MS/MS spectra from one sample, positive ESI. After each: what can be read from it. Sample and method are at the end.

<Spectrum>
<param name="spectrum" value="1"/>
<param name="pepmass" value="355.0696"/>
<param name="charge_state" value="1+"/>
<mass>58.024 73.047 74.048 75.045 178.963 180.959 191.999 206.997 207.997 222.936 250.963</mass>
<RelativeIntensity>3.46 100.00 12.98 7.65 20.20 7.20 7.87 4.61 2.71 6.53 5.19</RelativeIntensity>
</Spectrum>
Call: Likely siloxane background ion. Elutes at 1220 s.

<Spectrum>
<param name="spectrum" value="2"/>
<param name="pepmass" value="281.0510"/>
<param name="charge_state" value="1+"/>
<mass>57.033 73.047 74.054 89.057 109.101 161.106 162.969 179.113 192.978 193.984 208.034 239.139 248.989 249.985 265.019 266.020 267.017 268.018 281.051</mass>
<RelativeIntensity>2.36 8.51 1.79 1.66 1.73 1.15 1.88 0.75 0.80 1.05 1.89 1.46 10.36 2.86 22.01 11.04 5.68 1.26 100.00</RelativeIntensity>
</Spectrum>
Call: Likely siloxane background ion. This scan alone may not settle the call. Elutes at 1221 s.

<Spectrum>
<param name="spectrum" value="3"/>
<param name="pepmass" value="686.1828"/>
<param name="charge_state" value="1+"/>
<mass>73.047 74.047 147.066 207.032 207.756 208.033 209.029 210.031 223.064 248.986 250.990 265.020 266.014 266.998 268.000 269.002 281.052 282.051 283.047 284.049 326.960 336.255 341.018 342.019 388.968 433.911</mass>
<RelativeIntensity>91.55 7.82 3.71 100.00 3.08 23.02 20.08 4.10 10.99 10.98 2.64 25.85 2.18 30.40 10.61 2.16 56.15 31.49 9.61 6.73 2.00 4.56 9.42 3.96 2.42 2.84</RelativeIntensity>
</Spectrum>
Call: Likely siloxane background ion. Elutes at 1224 s.

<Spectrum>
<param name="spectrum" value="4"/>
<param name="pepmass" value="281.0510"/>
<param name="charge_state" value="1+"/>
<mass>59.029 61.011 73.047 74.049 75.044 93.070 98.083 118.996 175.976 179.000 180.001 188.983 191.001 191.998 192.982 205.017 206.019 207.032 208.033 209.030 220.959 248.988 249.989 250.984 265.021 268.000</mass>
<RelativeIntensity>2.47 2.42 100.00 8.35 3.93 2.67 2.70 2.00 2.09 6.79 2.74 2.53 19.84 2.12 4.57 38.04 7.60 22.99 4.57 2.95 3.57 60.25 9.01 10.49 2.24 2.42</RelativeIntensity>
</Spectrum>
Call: Likely siloxane background ion. Elutes at 1225 s.

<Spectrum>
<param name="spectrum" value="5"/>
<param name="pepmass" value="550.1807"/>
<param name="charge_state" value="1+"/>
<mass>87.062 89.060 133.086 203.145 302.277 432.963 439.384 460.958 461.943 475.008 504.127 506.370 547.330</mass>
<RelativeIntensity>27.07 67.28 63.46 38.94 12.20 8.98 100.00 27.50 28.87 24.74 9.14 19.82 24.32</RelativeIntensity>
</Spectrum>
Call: Small ions: 133.086 C6H13O3+, 89.060 C4H9O2+. Elutes at 1227 s.

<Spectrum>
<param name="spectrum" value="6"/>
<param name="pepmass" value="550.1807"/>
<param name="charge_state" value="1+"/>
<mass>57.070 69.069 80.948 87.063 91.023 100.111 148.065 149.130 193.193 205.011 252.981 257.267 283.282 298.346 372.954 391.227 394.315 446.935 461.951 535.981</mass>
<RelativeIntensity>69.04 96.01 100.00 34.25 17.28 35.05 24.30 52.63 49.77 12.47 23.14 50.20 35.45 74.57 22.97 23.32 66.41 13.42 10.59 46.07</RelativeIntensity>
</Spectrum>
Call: Small ions: 69.069 C5H9+, 57.070 C4H9+. Elutes at 1227 s.

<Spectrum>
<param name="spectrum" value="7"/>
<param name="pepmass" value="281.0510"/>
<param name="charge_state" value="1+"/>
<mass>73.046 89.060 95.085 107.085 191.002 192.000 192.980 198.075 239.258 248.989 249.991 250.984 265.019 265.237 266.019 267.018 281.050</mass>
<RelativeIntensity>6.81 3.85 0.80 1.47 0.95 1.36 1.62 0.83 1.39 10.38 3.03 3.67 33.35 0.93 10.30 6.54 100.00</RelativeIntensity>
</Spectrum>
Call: Likely siloxane background ion. This scan alone may not settle the call. Elutes at 1228 s.

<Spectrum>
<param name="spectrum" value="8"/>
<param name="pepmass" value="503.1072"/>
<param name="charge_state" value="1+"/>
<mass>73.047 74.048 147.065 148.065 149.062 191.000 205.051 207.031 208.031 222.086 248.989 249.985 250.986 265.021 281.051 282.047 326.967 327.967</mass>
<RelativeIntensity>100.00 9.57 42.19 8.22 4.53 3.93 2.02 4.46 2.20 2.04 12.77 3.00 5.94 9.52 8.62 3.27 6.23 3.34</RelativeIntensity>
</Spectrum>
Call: Likely siloxane background ion. Elutes at 1230 s.

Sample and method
MS platform: 6545 Q-TOF LC/MS
Study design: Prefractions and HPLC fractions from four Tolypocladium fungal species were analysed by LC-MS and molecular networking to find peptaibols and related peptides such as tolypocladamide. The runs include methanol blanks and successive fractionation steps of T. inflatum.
Run type: blank
Study: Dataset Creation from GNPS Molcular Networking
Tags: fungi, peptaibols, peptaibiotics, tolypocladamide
